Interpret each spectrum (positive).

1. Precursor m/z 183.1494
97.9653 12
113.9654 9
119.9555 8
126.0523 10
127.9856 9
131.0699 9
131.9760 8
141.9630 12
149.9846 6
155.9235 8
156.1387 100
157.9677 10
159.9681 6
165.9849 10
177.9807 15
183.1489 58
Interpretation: C10H19N2O+; most likely C10H18N2O as [M+H]+. No structure assigned. This scan alone may not settle the call. RT 3.4 min.
Annotated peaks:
  156.1387 C9H18NO+ (HCN lost)
  183.1489 precursor

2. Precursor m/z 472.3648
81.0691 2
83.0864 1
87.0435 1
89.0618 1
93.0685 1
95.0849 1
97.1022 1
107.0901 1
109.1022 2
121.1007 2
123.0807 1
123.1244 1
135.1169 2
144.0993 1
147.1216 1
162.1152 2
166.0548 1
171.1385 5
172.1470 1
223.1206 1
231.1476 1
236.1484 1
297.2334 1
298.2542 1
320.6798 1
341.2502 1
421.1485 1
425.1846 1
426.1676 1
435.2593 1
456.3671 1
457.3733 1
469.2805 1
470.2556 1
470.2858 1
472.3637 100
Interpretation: Ion formula probably C26H50NO6+. RT 3.4 min.

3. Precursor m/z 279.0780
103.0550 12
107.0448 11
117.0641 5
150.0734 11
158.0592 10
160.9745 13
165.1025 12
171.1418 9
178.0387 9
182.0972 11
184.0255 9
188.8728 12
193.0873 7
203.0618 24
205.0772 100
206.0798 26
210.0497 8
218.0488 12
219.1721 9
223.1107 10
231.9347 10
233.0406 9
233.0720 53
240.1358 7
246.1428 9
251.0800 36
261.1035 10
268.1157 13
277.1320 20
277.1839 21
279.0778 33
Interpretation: C16H11N2O3+; most likely C16H10N2O3 as [M+H]+. No structure assigned. RT 3.3 min.

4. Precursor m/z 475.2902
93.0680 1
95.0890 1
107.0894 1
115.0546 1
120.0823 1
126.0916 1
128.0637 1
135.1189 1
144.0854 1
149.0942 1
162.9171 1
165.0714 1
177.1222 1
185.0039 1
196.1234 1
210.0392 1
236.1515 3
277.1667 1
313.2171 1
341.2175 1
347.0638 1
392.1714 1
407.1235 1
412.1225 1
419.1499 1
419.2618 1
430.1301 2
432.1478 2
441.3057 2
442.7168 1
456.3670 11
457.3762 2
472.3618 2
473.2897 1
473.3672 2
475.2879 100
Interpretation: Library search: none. Formula: undetermined. Fragments with one fitting formula: 165.0714 C13H9+, 115.0546 C9H7+. RT 3.3 min.

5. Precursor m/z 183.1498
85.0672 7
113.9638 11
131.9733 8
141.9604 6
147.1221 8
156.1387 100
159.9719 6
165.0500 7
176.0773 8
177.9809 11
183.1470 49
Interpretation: C10H19N2O+; most likely C10H18N2O as [M+H]+. No structure assigned. RT 3.4 min.
Annotated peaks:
  156.1387 C9H18NO+ (HCN lost)

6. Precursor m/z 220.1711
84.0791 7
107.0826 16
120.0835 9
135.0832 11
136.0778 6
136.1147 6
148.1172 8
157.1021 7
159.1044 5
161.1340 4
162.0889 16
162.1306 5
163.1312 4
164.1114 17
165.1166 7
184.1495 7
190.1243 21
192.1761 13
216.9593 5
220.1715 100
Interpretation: Ion formula probably C14H22NO+. This scan alone may not settle the call. RT 3.3 min.

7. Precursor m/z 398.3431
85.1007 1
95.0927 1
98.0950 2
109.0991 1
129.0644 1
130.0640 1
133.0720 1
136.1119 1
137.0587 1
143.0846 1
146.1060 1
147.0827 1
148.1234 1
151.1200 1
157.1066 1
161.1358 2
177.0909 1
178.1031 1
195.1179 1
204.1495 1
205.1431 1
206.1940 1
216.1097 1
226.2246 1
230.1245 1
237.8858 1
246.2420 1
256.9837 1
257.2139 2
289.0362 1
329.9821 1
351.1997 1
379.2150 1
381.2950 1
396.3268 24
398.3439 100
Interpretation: Ion formula probably C27H44NO+. RT 3.4 min.

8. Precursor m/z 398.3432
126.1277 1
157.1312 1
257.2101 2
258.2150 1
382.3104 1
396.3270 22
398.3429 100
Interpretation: Composition C27H44NO+; not identified further. RT 3.3 min.

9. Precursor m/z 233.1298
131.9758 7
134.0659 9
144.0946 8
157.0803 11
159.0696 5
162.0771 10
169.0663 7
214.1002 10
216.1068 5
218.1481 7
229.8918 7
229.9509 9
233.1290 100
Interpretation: Ion formula probably C13H17N2O2+. This scan alone may not settle the call. RT 3.4 min.

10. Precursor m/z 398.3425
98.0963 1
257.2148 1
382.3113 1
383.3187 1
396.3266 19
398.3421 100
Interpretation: Composition C27H44NO+; not identified further. RT 3.3 min.

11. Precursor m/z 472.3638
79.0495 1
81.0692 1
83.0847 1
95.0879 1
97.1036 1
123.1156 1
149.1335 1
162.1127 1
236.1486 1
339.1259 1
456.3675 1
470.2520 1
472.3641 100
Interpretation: Ion formula probably C26H50NO6+. RT 3.4 min.

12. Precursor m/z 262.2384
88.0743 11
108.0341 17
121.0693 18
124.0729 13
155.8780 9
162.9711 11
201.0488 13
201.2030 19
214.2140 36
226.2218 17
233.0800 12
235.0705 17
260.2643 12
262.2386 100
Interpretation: Ion formula probably C14H32NO3+. This scan alone may not settle the call. RT 3.3 min.

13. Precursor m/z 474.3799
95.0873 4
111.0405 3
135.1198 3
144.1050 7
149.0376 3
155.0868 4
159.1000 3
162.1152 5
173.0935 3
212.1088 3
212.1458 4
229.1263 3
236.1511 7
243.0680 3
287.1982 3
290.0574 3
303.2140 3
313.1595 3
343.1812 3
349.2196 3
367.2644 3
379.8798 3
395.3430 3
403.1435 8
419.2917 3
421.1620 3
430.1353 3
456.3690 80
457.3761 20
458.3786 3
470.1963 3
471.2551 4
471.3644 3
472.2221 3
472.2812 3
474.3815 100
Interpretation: Ion formula probably C26H52NO6+. RT 3.3 min.
Annotated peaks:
  155.0868 C12H11+
  236.1511 C10H22NO5+
  456.3690 C26H50NO5+ (H2O lost)
  474.3815 precursor

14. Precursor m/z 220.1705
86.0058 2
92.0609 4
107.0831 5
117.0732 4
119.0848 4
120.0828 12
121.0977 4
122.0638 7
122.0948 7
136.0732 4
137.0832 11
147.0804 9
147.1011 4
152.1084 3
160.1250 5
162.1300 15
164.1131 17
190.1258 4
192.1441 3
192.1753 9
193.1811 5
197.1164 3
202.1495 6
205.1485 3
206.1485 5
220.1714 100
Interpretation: C14H22NO+; most likely C14H21NO as [M+H]+. No structure assigned. RT 3.2 min.

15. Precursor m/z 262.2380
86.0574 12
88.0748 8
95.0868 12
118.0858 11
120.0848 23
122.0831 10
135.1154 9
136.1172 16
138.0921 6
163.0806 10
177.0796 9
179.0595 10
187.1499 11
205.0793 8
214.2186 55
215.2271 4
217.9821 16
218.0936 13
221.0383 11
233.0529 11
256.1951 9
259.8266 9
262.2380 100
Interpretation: C14H32NO3+; most likely C14H31NO3 as [M+H]+. No structure assigned. RT 3.3 min.

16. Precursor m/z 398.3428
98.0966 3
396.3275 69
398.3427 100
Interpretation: Composition C27H44NO+; not identified further. RT 3.3 min.

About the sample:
Organism: Homo sapiens
Acquired on: maXis
Preparation in this study: Fecal swabs extracted in 90% ethanol with sonication, dried and resuspended; reverse-phase C18 UHPLC with water/acetonitrile and 0.1% formic acid, Bruker Impact HD qTOF, data-dependent MS/MS.
This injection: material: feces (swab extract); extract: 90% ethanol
Title: AMG 500 09202016
MassIVE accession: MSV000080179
